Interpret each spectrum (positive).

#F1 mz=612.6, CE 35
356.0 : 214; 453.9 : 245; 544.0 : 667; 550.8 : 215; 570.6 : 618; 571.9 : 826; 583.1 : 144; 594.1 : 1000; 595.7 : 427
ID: Reads as inorganic or metal-containing ion. Eluted at 794 s.

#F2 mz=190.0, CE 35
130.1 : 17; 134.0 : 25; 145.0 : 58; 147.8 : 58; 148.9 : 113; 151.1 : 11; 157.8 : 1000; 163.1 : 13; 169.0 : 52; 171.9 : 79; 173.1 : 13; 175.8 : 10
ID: Reads as inorganic or metal-containing ion. The spectrum may be mixed. Eluted at 814 s.

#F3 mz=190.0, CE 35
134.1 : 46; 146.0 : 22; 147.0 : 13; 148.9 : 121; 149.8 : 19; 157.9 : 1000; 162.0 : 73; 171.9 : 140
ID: Reads as inorganic or metal-containing ion. Eluted at 812 s.

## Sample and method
MS platform: LTQ-FT (Thermo Fisher Scientific)
Run details: a blank or control run
Study: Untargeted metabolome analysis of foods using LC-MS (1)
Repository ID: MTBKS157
